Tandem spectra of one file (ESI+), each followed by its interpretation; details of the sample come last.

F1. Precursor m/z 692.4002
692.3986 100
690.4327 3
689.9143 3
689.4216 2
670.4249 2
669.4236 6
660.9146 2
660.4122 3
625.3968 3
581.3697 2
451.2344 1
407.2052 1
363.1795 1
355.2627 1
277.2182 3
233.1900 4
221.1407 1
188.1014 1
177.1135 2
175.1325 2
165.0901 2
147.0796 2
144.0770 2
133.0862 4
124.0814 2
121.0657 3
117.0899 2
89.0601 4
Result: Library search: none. Formula: undetermined. By mass alone: 89.0601 C4H9O2+. Commonly read as 89.0601 (polyethylene glycol unit), though other structures fit. RT 534 s.

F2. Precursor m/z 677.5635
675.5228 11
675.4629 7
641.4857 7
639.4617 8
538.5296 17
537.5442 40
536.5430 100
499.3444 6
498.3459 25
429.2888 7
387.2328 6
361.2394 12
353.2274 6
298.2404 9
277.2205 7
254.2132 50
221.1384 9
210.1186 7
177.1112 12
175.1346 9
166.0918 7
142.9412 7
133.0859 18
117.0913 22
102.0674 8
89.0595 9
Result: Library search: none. Formula: undetermined. Neutral losses: C2H8NO4P to 536.5430. By mass alone: 117.0913 C6H13O2+, 89.0595 C4H9O2+. RT 548 s.

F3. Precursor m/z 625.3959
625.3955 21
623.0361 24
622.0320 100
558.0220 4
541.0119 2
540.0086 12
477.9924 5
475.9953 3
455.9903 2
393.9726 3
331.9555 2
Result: Best ion formula, uncertain: C32H58NaO10+. Another ion of the same compound would help confirm this. Much of the strong signal is not assigned to this ion. RT 582 s.

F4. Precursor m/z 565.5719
565.5693 11 C36H73N2O2+ (precursor)
427.3242 6
328.3430 11
327.3377 27 C20H43N2O+
311.3172 24
310.3117 100 C20H40NO+
309.3281 14
300.3063 9
299.3066 24 C18H39N2O+
284.2893 4
283.2835 16
282.2802 81 C18H36NO+
281.2959 12 C18H37N2+
Result: Likely N-[2-(hexadecanoylamino)ethyl]octadecanamide, CCCCCCCCCCCCCCCCCC(=O)NCCNC(=O)CCCCCCCCCCCCCCC or a close isomer (C36H72N2O2, [M+H]+). Likely class: Fatty Acyls. RT 558 s.
Candidates for C36H72N2O2 [M+H]+, with the chance of each: N-[2-(hexadecanoylamino)ethyl]octadecanamide, CCCCCCCCCCCCCCCCCC(=O)NCCNC(=O)CCCCCCCCCCCCCCC, p=0.73; none of these, p=0.27

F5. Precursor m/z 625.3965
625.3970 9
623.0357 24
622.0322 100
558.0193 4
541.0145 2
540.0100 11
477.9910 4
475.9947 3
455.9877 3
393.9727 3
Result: Best ion formula, uncertain: C34H57O10+. The call may need more than this one scan. Much of the strong signal is not assigned to this ion. RT 553 s.

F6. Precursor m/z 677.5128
677.5112 100 C37H70N2NaO7+ (precursor)
675.4363 6
660.5067 4 C37H69N2NaO6+•
659.4993 5 C37H68N2NaO6+ (H2O lost)
591.4803 6
590.4803 9 C36H64NO5+ (CH6NNaO2 lost)
537.5541 5
536.5399 10 C35H70NO2+ (C2NNaO5 lost)
435.2823 15 C22H40N2NaO5+
256.8187 4
Result: Ion C37H70N2NaO7+, likely [M+Na]+ of C37H70N2O7; structure open. A better scan would help confirm this. RT 600 s.
Candidates for C37H70N2O7 [M+Na]+, with the chance of each: CC(C)CCCCCCCCCCCC(=O)OC(CCCCCCCCCCCC(C)C)CC(=O)NCC(=O)NC(CO)C(=O)O, p=0.35; NAGlySer 15:0/17:0, CCCCCCCCCCCCCCC(=O)OC(CCCCCCCC)CCCCCCCC(=O)NCC(=O)NC(CO)C(=O)O, p=0.05; CCCC(C)CCCCCCCCCC(CC(=O)NCC(=O)NC(CO)C(=O)O)OC(=O)CCCCCCCCCCCC(C)C, p=0.03; none of these, p=0.57

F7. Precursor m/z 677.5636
539.5314 15
538.5267 29
537.5451 57
536.5422 100 C35H70NO2+ (C2H8NO4P lost)
361.2369 5
357.2805 9
356.2680 19
355.2638 12 C24H35O2+
338.2607 7
337.2532 8 C24H33O+
319.2431 4 C24H31+
310.2610 13
298.3096 4 C19H40NO+
280.2644 11 C18H34NO+
265.2465 5
245.1575 5
184.8899 5
168.1047 5
166.0954 5
144.0757 7
133.0876 9
117.0901 6 C6H13O2+
Result: Likely the lipid PE-Cer 35:0;O2 (C37H77N2O6P, [M+H]+). RT 561 s.

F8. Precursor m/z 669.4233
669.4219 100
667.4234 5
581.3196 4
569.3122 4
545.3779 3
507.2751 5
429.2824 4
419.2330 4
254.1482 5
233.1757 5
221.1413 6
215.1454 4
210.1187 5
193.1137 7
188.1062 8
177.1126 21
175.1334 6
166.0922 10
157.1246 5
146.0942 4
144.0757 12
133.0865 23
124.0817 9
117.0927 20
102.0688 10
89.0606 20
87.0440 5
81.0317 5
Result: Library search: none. Formula: undetermined. By mass alone: 144.0757 C5H10N3O2+, 87.0440 C4H7O2+. RT 512 s.

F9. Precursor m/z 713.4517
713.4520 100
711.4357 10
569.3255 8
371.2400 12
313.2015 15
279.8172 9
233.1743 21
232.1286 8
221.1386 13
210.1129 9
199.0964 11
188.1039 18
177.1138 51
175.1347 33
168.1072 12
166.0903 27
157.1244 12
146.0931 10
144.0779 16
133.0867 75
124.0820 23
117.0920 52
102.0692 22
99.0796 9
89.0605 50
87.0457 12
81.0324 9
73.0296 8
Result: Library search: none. Formula: undetermined. By mass alone: 89.0605 C4H9O2+. Commonly read as 89.0605 (polyethylene glycol unit), though other structures fit. RT 515 s.

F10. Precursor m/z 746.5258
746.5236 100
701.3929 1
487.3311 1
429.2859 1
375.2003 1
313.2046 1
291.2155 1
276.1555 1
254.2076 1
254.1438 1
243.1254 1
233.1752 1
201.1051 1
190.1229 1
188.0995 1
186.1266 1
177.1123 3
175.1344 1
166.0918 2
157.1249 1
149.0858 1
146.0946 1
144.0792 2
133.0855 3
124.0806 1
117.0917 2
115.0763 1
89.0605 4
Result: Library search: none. Formula: undetermined. By mass alone: 117.0917 C6H13O2+, 89.0605 C4H9O2+. Commonly read as 89.0605 (polyethylene glycol unit), though other structures fit. RT 548 s.

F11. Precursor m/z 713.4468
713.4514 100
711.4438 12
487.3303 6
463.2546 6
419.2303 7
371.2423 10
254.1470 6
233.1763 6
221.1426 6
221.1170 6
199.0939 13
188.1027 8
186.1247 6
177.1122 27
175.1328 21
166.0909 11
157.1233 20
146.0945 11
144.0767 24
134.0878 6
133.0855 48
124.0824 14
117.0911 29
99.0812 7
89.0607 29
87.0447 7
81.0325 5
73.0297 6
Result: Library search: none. Formula: undetermined. By mass alone: 117.0911 C6H13O2+, 99.0812 C6H11O+, 87.0447 C4H7O2+. RT 524 s.

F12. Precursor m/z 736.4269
736.4254 100 C39H62NO12+ (precursor)
734.4514 4
733.9459 4
714.4592 2
713.4503 4
704.9516 2
704.4268 2
669.4240 3
451.0376 2
407.2019 3
277.2204 4
233.1890 6 C16H25O+
221.1394 3 C13H19NO2+•
210.1168 2
177.1122 4
175.1335 3 C9H19O3+
166.0902 2
157.1230 2 C9H17O2+
147.0783 2
144.0778 6
133.0857 13
131.0692 2 C6H11O3+
124.0807 3
121.0658 2
117.0908 5 C6H13O2+
102.0683 2
99.0805 2 C6H11O+
89.0600 7 C4H9O2+
Result: Best ion formula, uncertain: C39H62NO12+. RT 531 s.
Candidates for C39H61NO12 [M+H]+, with the chance of each: CC(C)OCCOCCOCCOCCOCCOCCOCCOCCOCCOCCCNC(=O)OCC1c2ccccc2-c2ccccc21, p=0.08; CCCCOCCOCCOCCOCCOCCOCCOCCOCCOCCOCCNC(=O)OCC1c2ccccc2-c2ccccc21, p=0.07; CC(C)OCCOCCOCCOCCOCCOCCOCCOCCOCCOCCN(C)C(=O)OCC1c2ccccc2-c2ccccc21, p=0.04; none of these, p=0.81

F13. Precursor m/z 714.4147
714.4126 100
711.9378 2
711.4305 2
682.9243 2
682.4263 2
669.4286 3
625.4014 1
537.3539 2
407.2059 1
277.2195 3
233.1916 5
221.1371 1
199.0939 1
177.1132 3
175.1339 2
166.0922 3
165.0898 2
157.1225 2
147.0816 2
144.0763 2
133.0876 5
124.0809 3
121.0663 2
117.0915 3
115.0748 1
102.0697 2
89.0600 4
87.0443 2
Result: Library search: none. Formula: undetermined. By mass alone: 157.1225 C9H17O2+, 144.0763 C5H10N3O2+, 117.0915 C6H13O2+, 89.0600 C4H9O2+, 87.0443 C4H7O2+. Commonly read as 89.0600 (polyethylene glycol unit), though other structures fit. RT 533 s.

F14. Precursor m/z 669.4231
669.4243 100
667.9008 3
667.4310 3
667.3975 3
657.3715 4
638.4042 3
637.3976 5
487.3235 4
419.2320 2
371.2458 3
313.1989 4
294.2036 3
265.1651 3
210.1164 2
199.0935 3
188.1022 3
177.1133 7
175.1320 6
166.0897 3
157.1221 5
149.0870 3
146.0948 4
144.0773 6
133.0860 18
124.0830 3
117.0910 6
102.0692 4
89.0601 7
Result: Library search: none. Formula: undetermined. Neutral losses: CH4O to 637.3976. By mass alone: 117.0910 C6H13O2+, 89.0601 C4H9O2+. Commonly read as 89.0601 (polyethylene glycol unit), though other structures fit. RT 527 s.

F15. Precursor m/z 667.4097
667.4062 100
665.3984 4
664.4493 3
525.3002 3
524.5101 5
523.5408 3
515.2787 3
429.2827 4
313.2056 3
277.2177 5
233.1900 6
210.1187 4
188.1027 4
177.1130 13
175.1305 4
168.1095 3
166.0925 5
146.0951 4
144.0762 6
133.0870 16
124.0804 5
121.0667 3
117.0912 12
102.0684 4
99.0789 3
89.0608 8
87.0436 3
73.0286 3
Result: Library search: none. Formula: undetermined. By mass alone: 144.0762 C5H10N3O2+, 117.0912 C6H13O2+, 87.0436 C4H7O2+, 73.0286 C3H5O2+. RT 531 s.

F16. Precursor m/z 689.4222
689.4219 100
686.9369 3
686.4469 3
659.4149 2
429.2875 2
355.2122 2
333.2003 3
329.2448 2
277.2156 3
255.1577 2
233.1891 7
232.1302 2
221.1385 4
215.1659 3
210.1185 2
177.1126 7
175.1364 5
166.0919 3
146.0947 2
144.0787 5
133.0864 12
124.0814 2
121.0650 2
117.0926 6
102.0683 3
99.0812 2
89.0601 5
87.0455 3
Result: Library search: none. Formula: undetermined. By mass alone: 121.0650 C8H9O+, 99.0812 C6H11O+, 89.0601 C4H9O2+. Commonly read as 89.0601 (polyethylene glycol unit), though other structures fit. RT 528 s.

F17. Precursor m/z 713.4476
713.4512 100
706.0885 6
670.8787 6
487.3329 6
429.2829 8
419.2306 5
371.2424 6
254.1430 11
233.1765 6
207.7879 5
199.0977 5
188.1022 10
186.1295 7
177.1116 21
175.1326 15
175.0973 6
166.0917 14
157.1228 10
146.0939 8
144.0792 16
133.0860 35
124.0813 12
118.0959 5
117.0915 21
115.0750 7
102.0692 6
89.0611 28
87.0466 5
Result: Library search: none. Formula: undetermined. By mass alone: 157.1228 C9H17O2+, 117.0915 C6H13O2+. RT 521 s.

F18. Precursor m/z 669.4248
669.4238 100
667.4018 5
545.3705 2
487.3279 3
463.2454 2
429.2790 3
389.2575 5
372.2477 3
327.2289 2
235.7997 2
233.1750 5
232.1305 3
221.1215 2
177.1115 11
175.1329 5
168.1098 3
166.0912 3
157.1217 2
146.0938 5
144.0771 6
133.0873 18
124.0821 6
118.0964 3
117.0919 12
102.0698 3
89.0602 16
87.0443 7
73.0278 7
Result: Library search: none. Formula: undetermined. By mass alone: 89.0602 C4H9O2+, 87.0443 C4H7O2+, 73.0278 C3H5O2+. Commonly read as 89.0602 (polyethylene glycol unit), though other structures fit. RT 508 s.

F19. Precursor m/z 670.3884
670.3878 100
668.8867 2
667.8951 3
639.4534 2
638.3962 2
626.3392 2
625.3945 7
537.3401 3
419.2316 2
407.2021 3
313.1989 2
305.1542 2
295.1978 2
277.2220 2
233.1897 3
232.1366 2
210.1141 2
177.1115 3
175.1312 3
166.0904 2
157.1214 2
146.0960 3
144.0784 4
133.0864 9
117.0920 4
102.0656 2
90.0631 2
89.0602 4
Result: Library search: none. Formula: undetermined. By mass alone: 146.0960 C10H12N+, 102.0656 C3H8N3O+, 89.0602 C4H9O2+. Commonly read as 89.0602 (polyethylene glycol unit), though other structures fit. RT 538 s.

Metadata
Sample origin: Homo sapiens
Instrument: maXis
Preparation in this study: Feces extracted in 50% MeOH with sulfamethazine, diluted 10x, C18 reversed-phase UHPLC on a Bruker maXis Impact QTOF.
Extract: 50% methanol
Material: feces
Clinical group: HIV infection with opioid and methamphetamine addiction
Treatment: with buffer
Method: C18 RP-UHPLC, Bruker maXis Impact
Dataset: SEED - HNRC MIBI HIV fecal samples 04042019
